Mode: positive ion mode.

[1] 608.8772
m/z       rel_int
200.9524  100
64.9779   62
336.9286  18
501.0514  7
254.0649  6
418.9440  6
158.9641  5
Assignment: Reads as inorganic or metal-containing ion. Elutes at 831 s.

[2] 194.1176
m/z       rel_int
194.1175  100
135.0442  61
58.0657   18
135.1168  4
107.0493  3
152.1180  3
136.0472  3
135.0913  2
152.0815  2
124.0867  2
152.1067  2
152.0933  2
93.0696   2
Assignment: Tentatively (4-carboxyphenyl)methyl-trimethylazanium, C[N+](C)(C)Cc1ccc(C(=O)O)cc1 (C11H16NO2, [M]+). Elutes at 831 s.
Chance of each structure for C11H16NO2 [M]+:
- (4-carboxyphenyl)methyl-trimethylazanium, C[N+](C)(C)Cc1ccc(C(=O)O)cc1, p=0.56
- (3-carboxyphenyl)methyl-trimethylazanium, C[N+](C)(C)Cc1cccc(C(=O)O)c1, p=0.06
- something else, p=0.38
Fragment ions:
- 194.1175 C11H16NO2+ precursor
- 135.1168 C10H15+
- 135.0442 C8H7O2+
- 107.0493 C7H7O+
- 58.0657 C3H8N+

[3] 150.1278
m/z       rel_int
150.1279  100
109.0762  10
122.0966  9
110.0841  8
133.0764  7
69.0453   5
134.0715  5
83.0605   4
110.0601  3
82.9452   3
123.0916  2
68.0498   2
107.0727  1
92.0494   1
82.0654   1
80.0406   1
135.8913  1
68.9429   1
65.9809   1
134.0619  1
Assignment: The ion is C10H16N+. Elutes at 831 s.

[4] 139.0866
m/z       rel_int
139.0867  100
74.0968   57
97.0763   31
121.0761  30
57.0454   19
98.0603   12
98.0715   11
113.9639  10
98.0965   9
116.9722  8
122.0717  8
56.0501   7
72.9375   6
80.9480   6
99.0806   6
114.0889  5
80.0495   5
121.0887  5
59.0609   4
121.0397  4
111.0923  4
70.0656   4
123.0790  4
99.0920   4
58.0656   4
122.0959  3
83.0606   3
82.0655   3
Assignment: C7H11N2O+; most likely C7H10N2O as [M+H]+. No structure assigned. Elutes at 832 s.

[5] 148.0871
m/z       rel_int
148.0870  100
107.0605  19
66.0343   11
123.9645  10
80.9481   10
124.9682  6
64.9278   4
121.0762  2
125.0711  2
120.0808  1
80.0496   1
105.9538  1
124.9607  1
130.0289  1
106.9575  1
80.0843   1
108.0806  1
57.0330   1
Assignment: Best ion formula, uncertain: C8H10N3+. Elutes at 832 s.
Fragment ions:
- 148.0870 C8H10N3+ precursor
- 121.0762 C7H9N2+
- 107.0605 C6H7N2+
- 80.0496 C5H6N+
- 66.0343 C4H4N+

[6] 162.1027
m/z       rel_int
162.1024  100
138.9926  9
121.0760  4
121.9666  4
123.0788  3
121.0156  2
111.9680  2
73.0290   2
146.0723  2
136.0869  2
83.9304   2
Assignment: Best ion formula, uncertain: C9H12N3+. This scan alone may not settle the call. Elutes at 833 s.

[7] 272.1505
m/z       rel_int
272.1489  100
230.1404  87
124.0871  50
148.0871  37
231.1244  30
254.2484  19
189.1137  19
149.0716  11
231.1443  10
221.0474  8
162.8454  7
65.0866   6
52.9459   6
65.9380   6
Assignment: Losses from the precursor: C2H2O to 230.1404. No confident formula. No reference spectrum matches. Elutes at 833 s.

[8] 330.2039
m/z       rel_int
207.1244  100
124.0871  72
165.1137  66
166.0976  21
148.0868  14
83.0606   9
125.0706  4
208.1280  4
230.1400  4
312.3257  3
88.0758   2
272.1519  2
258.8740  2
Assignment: No confident formula. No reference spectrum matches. Elutes at 834 s.

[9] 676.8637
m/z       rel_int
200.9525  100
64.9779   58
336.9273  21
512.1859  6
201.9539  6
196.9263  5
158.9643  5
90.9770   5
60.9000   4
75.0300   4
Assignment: Reads as inorganic or metal-containing ion. Elutes at 834 s.

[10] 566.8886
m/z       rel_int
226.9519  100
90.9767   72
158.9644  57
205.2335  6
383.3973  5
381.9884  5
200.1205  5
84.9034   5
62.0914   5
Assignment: Reads as inorganic or metal-containing ion. Elutes at 835 s.

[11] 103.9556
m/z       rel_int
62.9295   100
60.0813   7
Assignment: Reads as inorganic or metal-containing ion. This scan alone may not settle the call. Elutes at 835 s.

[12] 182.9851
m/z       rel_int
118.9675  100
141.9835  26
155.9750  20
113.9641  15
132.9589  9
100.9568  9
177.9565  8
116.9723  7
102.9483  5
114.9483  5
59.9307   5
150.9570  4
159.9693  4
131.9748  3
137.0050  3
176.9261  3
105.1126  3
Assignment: Reads as inorganic or metal-containing ion. Elutes at 839 s.

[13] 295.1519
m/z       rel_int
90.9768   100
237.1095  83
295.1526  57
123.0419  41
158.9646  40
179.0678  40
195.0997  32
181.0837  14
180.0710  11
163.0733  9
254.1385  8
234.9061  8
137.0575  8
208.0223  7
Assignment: Best ion formula, uncertain: C14H24NaO5+. Elutes at 840 s.
Fragment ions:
- 295.1526 C14H24NaO5+ precursor
- 237.1095 C11H18NaO4+
- 195.0997 C9H16NaO3+
- 181.0837 C8H14NaO3+
- 179.0678 C8H12NaO3+
- 163.0733 C8H12NaO2+
- 137.0575 C6H10NaO2+
- 123.0419 C5H8NaO2+

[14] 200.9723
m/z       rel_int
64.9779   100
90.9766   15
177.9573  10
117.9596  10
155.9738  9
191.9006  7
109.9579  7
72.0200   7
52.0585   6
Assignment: Reads as inorganic or metal-containing ion. Elutes at 840 s.

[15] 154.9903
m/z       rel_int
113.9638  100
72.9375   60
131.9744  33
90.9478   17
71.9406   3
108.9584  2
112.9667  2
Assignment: Reads as inorganic or metal-containing ion. Elutes at 840 s.

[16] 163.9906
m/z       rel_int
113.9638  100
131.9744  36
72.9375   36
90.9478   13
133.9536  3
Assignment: Reads as inorganic or metal-containing ion. Elutes at 843 s.

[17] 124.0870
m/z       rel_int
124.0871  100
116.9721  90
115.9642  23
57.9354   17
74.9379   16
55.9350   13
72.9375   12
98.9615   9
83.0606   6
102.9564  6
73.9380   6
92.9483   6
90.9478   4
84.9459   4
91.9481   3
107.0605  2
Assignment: Reads as inorganic or metal-containing ion. Elutes at 843 s.

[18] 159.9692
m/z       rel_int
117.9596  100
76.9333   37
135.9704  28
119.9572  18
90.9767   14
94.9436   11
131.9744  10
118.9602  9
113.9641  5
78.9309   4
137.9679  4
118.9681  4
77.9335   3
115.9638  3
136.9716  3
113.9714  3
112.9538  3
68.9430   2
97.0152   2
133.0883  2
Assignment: Reads as inorganic or metal-containing ion. Elutes at 843 s.

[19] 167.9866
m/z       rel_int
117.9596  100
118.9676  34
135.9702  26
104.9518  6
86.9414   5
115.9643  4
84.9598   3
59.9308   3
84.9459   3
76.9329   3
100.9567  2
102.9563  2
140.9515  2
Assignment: Reads as inorganic or metal-containing ion. Elutes at 844 s.

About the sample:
Instrument: Q Exactive
Run type: blank
Method: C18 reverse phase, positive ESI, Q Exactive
Title: SD Zoo - Rhino fecal samples 2019
MassIVE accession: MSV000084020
